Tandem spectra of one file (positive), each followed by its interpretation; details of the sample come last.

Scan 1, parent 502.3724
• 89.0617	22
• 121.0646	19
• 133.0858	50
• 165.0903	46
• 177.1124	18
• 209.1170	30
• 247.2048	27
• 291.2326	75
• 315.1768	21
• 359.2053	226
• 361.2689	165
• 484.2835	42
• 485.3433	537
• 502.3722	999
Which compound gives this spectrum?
Ion C27H52NO7+, likely [M+NH4]+ of C27H48O7; structure open. Likely class: Benzene and substituted derivatives. (p = 0.88). RT 1.4 min.
Peaks:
165.0903: C10H13O2+
209.1170: C12H17O3+
247.2048: C17H27O+
359.2053: C18H31O7+
485.3433: C27H49O7+ (NH3 lost)
502.3722: precursor
Ranked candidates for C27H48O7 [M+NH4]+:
CCCCCCC(C)(C)c1ccc(OCCOCCOCCOCCOCCOCCO)cc1, p=13%
CCCCCCCCCc1ccc(OCCOCCOCCOCCOCCOCCO)cc1, p=12%
other, p=75%

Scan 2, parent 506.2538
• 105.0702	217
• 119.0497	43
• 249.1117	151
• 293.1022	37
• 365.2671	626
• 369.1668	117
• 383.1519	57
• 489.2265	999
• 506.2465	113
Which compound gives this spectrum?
Tentative composition C30H36NO6+. (p = 0.57). RT 1.4 min.
Peaks:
105.0702: C8H9+
119.0497: C8H7O+
249.1117: C14H17O4+
369.1668: C22H25O5+
489.2265: C30H33O6+ (NH3 lost)

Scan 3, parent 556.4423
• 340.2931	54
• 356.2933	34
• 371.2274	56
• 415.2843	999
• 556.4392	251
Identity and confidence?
Tentative composition C28H62NO9+. A better scan would help confirm this. RT 1.4 min.

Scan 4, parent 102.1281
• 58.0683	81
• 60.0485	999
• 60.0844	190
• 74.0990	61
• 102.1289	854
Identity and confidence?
Tentative composition C6H16N+. RT 1.4 min.

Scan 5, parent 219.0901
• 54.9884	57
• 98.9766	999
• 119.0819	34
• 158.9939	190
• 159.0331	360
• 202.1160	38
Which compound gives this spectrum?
Reads as metal adduct ion. (p = 0.71). RT 1.4 min.

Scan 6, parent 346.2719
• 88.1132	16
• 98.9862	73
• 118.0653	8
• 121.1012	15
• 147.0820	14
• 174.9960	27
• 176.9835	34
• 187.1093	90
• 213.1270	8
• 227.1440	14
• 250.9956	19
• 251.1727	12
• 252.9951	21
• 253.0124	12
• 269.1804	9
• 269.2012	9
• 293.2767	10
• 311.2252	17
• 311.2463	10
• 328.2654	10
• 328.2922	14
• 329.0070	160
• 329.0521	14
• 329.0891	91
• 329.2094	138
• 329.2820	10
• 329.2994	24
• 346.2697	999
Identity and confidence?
Fragments with one fitting formula: 121.1012 C9H13+, 118.0653 C8H8N+. Formula: undetermined. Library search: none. RT 1.4 min.

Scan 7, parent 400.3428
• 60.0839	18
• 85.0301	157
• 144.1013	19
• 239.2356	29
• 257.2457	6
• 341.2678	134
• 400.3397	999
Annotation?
The ion is C23H46NO4+. Likely class: Fatty Acyls. (p = 1.00). RT 1.4 min.
Peaks:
144.1013: C7H14NO2+
239.2356: C16H31O+
341.2678: C20H37O4+ (C3H9N lost)
400.3397: precursor

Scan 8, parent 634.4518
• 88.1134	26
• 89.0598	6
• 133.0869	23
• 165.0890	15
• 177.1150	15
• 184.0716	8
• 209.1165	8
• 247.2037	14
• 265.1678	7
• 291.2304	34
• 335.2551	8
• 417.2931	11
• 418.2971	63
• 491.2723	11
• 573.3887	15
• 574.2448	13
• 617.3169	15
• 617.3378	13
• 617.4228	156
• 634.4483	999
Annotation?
Tentatively Nonoxynol-9, CCCCCCCCCc1ccc(OCCOCCOCCOCCOCCOCCOCCOCCOCCO)cc1 (C33H60O10, [M+NH4]+). Likely class: Phenol ethers. (p = 0.62). RT 1.5 min.
Peaks:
209.1165: C12H17O3+
247.2037: C17H27O+
291.2304: C19H31O2+
617.4228: C33H61O10+ (NH3 lost)
634.4483: precursor
Ranked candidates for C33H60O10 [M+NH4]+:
Nonoxynol-9, CCCCCCCCCc1ccc(OCCOCCOCCOCCOCCOCCOCCOCCOCCO)cc1, p=62%
CCC(C)CCC(CC)c1ccc(OCCOCCOCCOCCOCCOCCOCCOCCOCCO)cc1, p=7%
CCC(C)CC(C)(CC)c1ccc(OCCOCCOCCOCCOCCOCCOCCOCCOCCO)cc1, p=6%
CCCCCCC(C)(C)c1ccc(OCCOCCOCCOCCOCCOCCOCCOCCOCCO)cc1, p=4%
other, p=21%

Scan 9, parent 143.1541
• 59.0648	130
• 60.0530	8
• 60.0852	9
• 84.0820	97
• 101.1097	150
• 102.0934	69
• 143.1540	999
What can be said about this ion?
Tentative composition C8H19N2+. The call may need more than this one scan. RT 1.5 min.

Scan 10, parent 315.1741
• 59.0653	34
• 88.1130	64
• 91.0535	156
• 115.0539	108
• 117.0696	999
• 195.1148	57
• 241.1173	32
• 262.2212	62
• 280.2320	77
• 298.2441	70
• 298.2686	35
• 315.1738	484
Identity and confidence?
Fragments with one fitting formula: 117.0696 C9H9+, 115.0539 C9H7+, 91.0535 C7H7+, 88.1130 C5H14N+. Tentative formulas, best first: C11H27N2O8+ (score 0.11, explains 47%). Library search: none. RT 1.5 min.

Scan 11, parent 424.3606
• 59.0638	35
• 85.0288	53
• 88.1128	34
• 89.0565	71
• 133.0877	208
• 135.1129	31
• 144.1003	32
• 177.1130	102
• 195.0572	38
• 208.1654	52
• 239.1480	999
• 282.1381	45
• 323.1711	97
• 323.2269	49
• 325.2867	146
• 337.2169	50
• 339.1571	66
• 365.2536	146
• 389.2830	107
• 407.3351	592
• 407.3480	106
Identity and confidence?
Losses from the precursor: NH3 to 407.3351. Fragments with one fitting formula: 85.0288 C4H5O2+. Formula: undetermined. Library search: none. RT 1.5 min.

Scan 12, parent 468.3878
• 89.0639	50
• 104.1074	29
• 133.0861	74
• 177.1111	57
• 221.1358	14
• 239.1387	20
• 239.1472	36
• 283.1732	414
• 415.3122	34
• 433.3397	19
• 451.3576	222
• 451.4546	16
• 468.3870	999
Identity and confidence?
Tentative composition C24H54NO7+. The call may need more than this one scan. (p = 0.77). RT 1.5 min.
Peaks:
239.1472: C10H23O6+
283.1732: C12H27O7+
468.3870: precursor
Ranked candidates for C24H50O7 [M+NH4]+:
CCCCCCCCCCOCC(C)OCC(C)OCCOCCOCCOCCO (in silico), p=11%
other, p=89%

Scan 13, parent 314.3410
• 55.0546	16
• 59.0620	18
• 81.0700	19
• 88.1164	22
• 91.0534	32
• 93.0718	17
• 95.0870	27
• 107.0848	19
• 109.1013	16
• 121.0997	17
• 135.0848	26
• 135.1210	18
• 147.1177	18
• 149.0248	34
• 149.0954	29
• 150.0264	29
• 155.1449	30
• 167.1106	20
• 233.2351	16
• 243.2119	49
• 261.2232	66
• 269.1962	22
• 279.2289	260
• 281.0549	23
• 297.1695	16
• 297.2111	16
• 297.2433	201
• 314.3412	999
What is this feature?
Fragments with one fitting formula: 109.1013 C8H13+, 107.0848 C8H11+, 81.0700 C6H9+, 55.0546 C4H7+. Formula: undetermined. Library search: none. RT 1.5 min.

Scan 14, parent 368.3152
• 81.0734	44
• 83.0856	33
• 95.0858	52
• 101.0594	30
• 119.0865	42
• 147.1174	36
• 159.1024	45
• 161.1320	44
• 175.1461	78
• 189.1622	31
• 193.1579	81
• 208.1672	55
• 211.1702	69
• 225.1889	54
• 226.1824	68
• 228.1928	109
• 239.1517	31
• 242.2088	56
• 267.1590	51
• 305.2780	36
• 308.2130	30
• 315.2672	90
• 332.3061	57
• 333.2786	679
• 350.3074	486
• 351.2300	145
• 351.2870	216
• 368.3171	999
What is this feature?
The ion is C22H42NO3+. A better scan would help confirm this. (p = 0.95). RT 1.5 min.
Peaks:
83.0856: C6H11+
95.0858: C7H11+
101.0594: C5H9O2+
147.1174: C11H15+
159.1024: C8H15O3+
161.1320: C12H17+
193.1579: C13H21O+
211.1702: C13H23O2+
315.2672: C22H35O+ (2 H2O + NH3 lost)
333.2786: C22H37O2+ (H2O + NH3 lost)
351.2870: C22H39O3+ (NH3 lost)
368.3171: precursor

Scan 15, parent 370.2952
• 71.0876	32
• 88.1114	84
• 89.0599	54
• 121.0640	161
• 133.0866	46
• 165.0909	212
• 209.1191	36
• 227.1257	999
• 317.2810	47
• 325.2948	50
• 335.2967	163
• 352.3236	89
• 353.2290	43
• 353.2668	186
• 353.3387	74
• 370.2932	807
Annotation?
Tentative composition C21H40NO4+. A better scan would help confirm this. RT 1.6 min.

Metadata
Organism: Homo sapiens
Study design: Glioblastoma stem-like cells (GSC 8-11) were transduced with lentiviral shRNA against ACADM (two hairpins) or a scrambled control to see how lipid levels change when ACADM is knocked down. Each sample was split into four replicates for lipidomics.
This injection: strain: GSC 8-11; genotype: ACADM knockdown (shACADM4); material: cultured cells
Study: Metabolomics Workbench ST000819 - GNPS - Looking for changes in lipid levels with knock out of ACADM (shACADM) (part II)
